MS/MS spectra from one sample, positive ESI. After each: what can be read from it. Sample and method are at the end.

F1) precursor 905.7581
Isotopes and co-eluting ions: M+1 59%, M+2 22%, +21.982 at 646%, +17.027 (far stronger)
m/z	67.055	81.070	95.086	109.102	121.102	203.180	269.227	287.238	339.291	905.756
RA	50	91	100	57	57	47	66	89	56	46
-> Best ion formula, uncertain: C59H101O6+. RT = 1215 s Energy setting: 27.5.
Peak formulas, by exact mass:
  905.756: precursor
  339.291: C21H39O3+
  287.238: C20H31O+
  269.227: C20H29+
  203.180: C15H23+
  121.102: C9H13+
  109.102: C8H13+
  95.086: C7H11+
  81.070: C6H9+
  67.055: C5H7+

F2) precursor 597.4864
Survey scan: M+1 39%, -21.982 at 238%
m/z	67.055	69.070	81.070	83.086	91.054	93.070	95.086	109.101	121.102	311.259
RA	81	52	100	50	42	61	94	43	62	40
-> Small ions: 121.102 C9H13+, 109.101 C8H13+, 95.086 C7H11+, 93.070 C7H9+, 91.054 C7H7+, 83.086 C6H11+, 81.070 C6H9+, 69.070 C5H9+, 67.055 C5H7+. Commonly read as 91.054 (benzyl or tropylium), though other structures fit. No formula scored well. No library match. RT = 1209 s Energy setting: 27.5.

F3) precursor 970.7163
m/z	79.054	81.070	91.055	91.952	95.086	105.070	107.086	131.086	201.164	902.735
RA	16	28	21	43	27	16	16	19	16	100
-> Small ions: 131.086 C10H11+, 107.086 C8H11+, 105.070 C8H9+, 95.086 C7H11+, 91.055 C7H7+, 81.070 C6H9+, 79.054 C6H7+. Commonly read as 91.055 (benzyl or tropylium), though other structures fit. No formula scored well. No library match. The spectrum may be mixed. RT = 1210 s Energy setting: 27.5.

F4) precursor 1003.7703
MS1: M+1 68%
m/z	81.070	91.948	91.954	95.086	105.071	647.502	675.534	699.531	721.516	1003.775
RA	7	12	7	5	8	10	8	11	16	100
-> Best ion formula, uncertain: C65H104NaO6+. RT = 1212 s Energy setting: 27.5.
Peak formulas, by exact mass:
  1003.775: precursor
  699.531: C45H72NaO4+
  105.071: C8H9+
  95.086: C7H11+
  81.070: C6H9+

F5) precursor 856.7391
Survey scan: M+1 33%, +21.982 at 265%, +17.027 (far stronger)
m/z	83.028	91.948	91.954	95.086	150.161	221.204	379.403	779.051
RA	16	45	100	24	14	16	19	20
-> Best ion formula, uncertain: C54H98NO6+. This scan alone may not settle the call. Much of the strong signal is not assigned to this ion. RT = 1208 s Energy setting: 27.5.

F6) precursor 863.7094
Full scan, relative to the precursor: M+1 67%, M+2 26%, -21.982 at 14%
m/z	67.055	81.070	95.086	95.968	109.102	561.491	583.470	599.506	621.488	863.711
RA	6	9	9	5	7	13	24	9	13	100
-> Ion C54H96NaO6+, likely [M+Na]+ of C54H96O6; structure open. RT = 1209 s Energy setting: 27.5.
Peak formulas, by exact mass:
  863.711: precursor
  621.488: C39H66NaO4+
  109.102: C8H13+
  95.086: C7H11+
  81.070: C6H9+
  67.055: C5H7+

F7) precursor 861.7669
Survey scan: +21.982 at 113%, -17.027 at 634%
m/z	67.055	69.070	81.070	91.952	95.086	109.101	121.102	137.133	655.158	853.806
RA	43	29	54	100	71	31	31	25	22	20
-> Best ion formula, uncertain: C53H101N2O6+. This ion alone may not settle the call. RT = 1213 s Energy setting: 27.5.
Peak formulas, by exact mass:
  137.133: C10H17+
  121.102: C9H13+
  109.101: C8H13+
  95.086: C7H11+
  81.070: C6H9+
  69.070: C5H9+
  67.055: C5H7+

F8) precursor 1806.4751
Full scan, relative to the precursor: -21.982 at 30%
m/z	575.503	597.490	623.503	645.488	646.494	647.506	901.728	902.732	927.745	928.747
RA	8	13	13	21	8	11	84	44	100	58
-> Ion formula C118H197O12+; adduct and structure open. This ion alone may not settle the call. Much of the strong signal is not assigned to this ion. RT = 1215 s Energy setting: 27.5.

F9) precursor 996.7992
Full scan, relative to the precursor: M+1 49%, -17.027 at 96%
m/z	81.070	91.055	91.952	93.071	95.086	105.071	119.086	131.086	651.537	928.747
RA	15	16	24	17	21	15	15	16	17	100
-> Best ion formula, uncertain: C65H106NO6+. RT = 1212 s Energy setting: 27.5.
Peak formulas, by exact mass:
  928.747: C60H98NO6+ (C5H8 lost)
  651.537: C43H71O4+
  131.086: C10H11+
  119.086: C9H11+
  105.071: C8H9+
  95.086: C7H11+
  93.071: C7H9+
  91.055: C7H7+
  81.070: C6H9+

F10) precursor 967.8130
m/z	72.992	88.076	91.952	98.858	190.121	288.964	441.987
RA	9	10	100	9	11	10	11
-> Small ions: 88.076 C4H10NO+, 72.992 C2HO3+. No formula scored well. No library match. The spectrum may be mixed. RT = 1210 s Energy setting: 27.5.

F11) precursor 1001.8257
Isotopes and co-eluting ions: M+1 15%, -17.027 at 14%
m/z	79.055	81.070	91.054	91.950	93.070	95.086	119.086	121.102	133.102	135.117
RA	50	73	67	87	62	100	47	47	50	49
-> Best ion formula, uncertain: C64H109N2O6+. This ion alone may not settle the call. RT = 1212 s Energy setting: 27.5.
Peak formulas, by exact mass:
  135.117: C10H15+
  133.102: C10H13+
  121.102: C9H13+
  119.086: C9H11+
  95.086: C7H11+
  93.070: C7H9+
  91.054: C7H7+
  81.070: C6H9+
  79.055: C6H7+

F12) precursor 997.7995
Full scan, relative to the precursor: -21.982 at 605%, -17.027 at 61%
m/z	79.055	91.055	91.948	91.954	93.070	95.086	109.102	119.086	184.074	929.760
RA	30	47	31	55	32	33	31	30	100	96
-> Small ions: 119.086 C9H11+, 109.102 C8H13+, 95.086 C7H11+, 93.070 C7H9+, 91.055 C7H7+, 79.055 C6H7+. Commonly read as 91.055 (benzyl or tropylium), though other structures fit. No formula scored well. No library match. RT = 1213 s Energy setting: 27.5.

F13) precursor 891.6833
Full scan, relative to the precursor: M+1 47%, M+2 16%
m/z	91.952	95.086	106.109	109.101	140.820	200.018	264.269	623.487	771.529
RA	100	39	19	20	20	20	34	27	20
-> Best ion formula, uncertain: C55H96KO6+. This ion alone may not settle the call. RT = 1210 s Energy setting: 27.5.

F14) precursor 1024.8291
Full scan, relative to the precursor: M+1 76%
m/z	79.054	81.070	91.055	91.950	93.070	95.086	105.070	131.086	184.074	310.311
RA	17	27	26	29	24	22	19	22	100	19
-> Small ions: 131.086 C10H11+, 105.070 C8H9+, 95.086 C7H11+, 93.070 C7H9+, 91.055 C7H7+, 81.070 C6H9+, 79.054 C6H7+. Commonly read as 91.055 (benzyl or tropylium), though other structures fit. No formula scored well. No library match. RT = 1212 s Energy setting: 27.5.

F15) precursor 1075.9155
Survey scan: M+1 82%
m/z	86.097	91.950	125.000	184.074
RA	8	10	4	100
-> Tentatively CCCCCC=CCC=CCCCCCCCCCCCC(=O)NC(COP(=O)([O-])OCC[N+](C)(C)C)C(C=CCCCCCCCCCCCCC)OC(=O)CCCCCCCCCC=CCCCCCCCC or a related isomer (C65H123N2O7P, [M+H]+). RT = 1213 s Energy setting: 27.5.
Peak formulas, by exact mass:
  184.074: C5H15NO4P+
  125.000: C2H6O4P+
  86.097: C5H12N+

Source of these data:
Species: Mus musculus
Acquired on: Thermo Q Exactive Orbitrap
Run details: treatment: vehicle; material: blood plasma; medium: control diet; diet: ctrl; sample source: Plasma; chromatography: Reversed phase; Thermo Acclaim C30 (150 x 2.1mm,3um)
Study: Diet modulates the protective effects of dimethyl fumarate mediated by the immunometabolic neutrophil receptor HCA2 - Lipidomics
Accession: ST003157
